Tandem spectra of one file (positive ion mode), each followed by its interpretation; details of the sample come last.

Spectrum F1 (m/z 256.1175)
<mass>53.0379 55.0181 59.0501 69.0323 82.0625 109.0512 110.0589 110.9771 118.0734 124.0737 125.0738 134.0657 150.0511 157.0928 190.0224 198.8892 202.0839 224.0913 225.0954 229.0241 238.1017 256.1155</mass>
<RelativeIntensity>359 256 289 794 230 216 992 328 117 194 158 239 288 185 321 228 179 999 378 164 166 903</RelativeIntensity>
<annotation>"C4H5+" "C3H3O+" "C3H7O+" "C4H5O+" "" "" "C6H8NO+" "" "" "C7H10NO+" "" "" "" "" "" "" "C12H12NO2+ (loss of 3 H2O)" "C11H14NO4+ (loss of CH4O)" "" "" "" "C12H18NO5+ (precursor)"</annotation>
Annotation: Ion C12H18NO5+, likely [M+H]+ of C12H17NO5; structure open. This scan alone may not settle the call. Confidence 0.77. Retention time: 0.5 min.

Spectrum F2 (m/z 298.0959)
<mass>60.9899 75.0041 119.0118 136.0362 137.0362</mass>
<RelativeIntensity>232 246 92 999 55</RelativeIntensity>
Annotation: [M+H]+ of C11H15N5O3S, probably 5'-methylthioadenosine, CSCC1OC(n2cnc3c(N)ncnc32)C(O)C1O. Class: 5'-deoxyribonucleosides. This scan alone may not settle the call. Confidence 0.89. Retention time: 0.7 min.
Possible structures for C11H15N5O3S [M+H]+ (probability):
5'-methylthioadenosine, CSCC1OC(n2cnc3c(N)ncnc32)C(O)C1O (0.89)
none of these (0.11)

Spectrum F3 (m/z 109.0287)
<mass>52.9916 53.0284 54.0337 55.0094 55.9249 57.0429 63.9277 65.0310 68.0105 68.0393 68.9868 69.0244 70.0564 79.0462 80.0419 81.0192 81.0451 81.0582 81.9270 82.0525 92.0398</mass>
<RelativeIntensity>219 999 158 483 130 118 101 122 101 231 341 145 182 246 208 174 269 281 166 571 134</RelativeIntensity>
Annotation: Best ion formula, uncertain: C6H5O2+. This scan alone may not settle the call. Retention time: 0.9 min.

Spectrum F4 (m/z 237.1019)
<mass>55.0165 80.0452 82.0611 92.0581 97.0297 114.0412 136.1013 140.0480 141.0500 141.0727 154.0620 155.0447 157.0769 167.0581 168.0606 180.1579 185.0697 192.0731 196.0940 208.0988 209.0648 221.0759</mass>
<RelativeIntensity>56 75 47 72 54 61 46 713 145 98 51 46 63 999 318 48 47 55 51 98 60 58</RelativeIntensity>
<annotation>"C3H3O+" "" "" "" "" "" "" "C10H6N+ (loss of C5H7NO)" "" "" "" "" "C10H9N2+ (loss of C5H4O)" "C11H7N2+ (loss of C4H6O)" "" "" "C11H9N2O+ (loss of C4H4)" "" "" "" "" ""</annotation>
Annotation: Best ion formula, uncertain: C15H13N2O+. Confidence 0.58. Retention time: 1.6 min.

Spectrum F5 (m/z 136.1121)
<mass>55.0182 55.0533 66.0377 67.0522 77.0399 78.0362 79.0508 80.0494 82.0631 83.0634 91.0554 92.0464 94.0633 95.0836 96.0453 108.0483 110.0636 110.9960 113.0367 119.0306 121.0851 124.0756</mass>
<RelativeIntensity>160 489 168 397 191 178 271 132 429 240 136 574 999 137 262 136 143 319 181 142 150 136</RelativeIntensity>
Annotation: Best ion formula, uncertain: C9H14N+. Much of the strong signal is not assigned to this ion. Retention time: 1.7 min.

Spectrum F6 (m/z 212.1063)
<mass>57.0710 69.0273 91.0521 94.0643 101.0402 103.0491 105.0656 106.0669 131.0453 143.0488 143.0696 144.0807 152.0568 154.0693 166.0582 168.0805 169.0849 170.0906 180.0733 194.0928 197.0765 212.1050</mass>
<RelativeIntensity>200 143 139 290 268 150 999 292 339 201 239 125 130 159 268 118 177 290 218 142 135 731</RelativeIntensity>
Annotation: Best ion formula, uncertain: C14H14NO+. Another ion of the same compound would help confirm this. Much of the strong signal is not assigned to this ion. Retention time: 1.8 min.

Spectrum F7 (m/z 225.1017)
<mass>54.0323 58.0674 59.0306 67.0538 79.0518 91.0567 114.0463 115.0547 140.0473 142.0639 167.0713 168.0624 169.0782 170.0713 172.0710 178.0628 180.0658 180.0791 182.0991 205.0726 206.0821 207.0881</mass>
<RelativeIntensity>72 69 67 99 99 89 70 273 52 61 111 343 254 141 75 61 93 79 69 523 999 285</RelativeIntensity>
<annotation>"C3H4N+" "" "" "C5H7+" "" "" "" "C9H7+" "" "C10H8N+ (loss of C4H5NO)" "" "" "" "" "" "C13H8N+ (loss of CH5NO)" "" "C13H10N+ (loss of CH3NO)" "" "" "" ""</annotation>
Annotation: Best ion formula, uncertain: C14H13N2O+. This scan alone may not settle the call. Confidence 0.79. Retention time: 2.1 min.

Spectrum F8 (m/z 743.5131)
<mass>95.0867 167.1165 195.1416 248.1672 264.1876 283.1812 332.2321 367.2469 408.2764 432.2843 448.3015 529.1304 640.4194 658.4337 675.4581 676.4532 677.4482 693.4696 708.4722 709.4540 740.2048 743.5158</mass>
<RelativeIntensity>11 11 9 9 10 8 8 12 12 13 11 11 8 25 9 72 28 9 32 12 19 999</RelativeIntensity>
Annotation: Precursor loses H2O + NH3 to 708.4722. Low-mass fragments fit 95.0867 C7H11+. Retention time: 2.7 min.

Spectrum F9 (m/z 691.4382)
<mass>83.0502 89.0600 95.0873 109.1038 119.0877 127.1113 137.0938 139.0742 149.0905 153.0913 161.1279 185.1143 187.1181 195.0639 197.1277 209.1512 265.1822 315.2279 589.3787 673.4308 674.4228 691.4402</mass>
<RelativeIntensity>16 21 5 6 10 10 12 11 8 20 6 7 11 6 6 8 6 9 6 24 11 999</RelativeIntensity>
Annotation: Precursor loses H2O to 673.4308. Low-mass fragments fit 149.0905 C5H13N2O3+, 89.0600 C4H9O2+, 83.0502 C5H7O+. Often a marker: 89.0600 (polyethylene glycol unit); isomers are possible. Retention time: 2.9 min.

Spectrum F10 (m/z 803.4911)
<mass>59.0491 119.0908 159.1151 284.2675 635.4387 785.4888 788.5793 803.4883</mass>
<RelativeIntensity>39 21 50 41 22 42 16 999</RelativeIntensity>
<annotation>"C3H7O+" "" "" "" "" "" "" "C43H72NaO12+ (precursor)"</annotation>
Annotation: Ion C43H72NaO12+, likely [M+Na]+ of C43H72O12; structure open. Another ion of the same compound would help confirm this. Confidence 0.78. Retention time: 3.2 min.

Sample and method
Organism: Antarctic bacteria
Instrument: Agilent QTOF
Title: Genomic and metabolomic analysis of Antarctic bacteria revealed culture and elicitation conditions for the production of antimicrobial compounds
Tags: Metabolome, Antarctic, Bacteria
